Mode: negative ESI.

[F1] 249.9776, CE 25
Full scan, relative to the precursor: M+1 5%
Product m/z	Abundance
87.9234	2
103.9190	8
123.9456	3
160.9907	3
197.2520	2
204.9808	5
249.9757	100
Likely inorganic or metal-containing ion. (p = 0.80). RT 4.8 min.

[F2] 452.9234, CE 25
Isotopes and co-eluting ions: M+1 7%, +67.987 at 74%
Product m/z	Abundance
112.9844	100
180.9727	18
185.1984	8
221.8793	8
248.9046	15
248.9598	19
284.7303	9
Likely inorganic or metal-containing ion. (p = 0.80). RT 4.8 min.

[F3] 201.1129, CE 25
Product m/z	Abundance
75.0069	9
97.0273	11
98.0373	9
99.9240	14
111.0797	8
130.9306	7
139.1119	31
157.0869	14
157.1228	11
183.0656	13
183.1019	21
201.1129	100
Ion formula probably C10H17O4-. This scan alone may not settle the call. (p = 0.90) The spectrum may be mixed. RT 4.8 min.
Peak assignments: 201.1129 C10H17O4- (precursor); 183.1019 C10H15O3- (loss of H2O); 157.1228 C9H17O2- (loss of CO2); 157.0869 C8H13O3- (loss of C2H4O); 139.1119 C9H15O- (loss of CH2O3)

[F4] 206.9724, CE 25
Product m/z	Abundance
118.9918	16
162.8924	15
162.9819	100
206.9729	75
Likely inorganic or metal-containing ion. (p = 0.80). RT 4.8 min.

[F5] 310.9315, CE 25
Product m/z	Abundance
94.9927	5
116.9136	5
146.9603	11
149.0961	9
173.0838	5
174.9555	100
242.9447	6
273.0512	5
Likely inorganic or metal-containing ion. (p = 0.80) The spectrum may be mixed. RT 4.9 min.

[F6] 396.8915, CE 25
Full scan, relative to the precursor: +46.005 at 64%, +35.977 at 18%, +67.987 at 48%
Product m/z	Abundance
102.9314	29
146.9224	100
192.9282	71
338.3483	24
Likely inorganic or metal-containing ion. (p = 0.80). RT 4.9 min.

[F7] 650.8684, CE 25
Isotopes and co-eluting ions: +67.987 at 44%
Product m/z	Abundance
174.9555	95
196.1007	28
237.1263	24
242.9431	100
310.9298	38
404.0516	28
Likely inorganic or metal-containing ion. This scan alone may not settle the call. (p = 0.78). RT 4.9 min.

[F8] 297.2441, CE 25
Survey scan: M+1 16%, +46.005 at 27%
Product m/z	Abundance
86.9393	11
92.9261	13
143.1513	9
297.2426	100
Ion formula probably C18H33O3-. This scan alone may not settle the call. RT 4.9 min.

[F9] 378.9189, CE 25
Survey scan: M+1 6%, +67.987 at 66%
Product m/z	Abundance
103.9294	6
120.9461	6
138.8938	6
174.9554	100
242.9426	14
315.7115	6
Likely inorganic or metal-containing ion. (p = 0.65). RT 4.9 min.

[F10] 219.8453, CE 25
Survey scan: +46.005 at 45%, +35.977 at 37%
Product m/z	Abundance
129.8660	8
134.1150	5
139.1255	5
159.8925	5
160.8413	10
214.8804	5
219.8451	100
Likely inorganic or metal-containing ion. (p = 0.65). RT 4.9 min.

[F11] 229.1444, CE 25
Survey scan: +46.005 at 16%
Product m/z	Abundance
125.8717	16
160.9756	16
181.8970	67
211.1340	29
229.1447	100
The ion is C12H21O4-. RT 4.9 min.

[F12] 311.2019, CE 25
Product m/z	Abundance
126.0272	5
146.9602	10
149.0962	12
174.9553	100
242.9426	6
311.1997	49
Ion formula probably C21H27O2-. Much of the strong signal is not assigned to this ion. The spectrum may be mixed. RT 4.9 min.

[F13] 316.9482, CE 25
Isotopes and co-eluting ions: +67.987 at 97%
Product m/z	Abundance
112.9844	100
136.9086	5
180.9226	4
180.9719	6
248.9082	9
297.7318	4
Likely inorganic or metal-containing ion. (p = 0.80). RT 4.9 min.

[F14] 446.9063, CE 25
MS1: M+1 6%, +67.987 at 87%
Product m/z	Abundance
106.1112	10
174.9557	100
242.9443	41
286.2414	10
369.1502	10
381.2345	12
Likely inorganic or metal-containing ion. This scan alone may not settle the call. (p = 0.78). RT 4.9 min.

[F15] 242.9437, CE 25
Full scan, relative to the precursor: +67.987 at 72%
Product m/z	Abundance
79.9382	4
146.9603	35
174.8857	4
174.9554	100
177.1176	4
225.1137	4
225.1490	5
Likely inorganic or metal-containing ion. (p = 0.80). RT 4.9 min.

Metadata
Source: Homo sapiens
Acquired on: Thermo Q Exactive Orbitrap
Sample metadata: blank or medium control
Sample metadata: extract: methanol-chloroform lipid extraction; medium: DMEM with 10% fetal bovine serum; material: renal cancer cells; genotype: control shRNA (shNC); strain: RCC4; method: negative ion mode
Dataset: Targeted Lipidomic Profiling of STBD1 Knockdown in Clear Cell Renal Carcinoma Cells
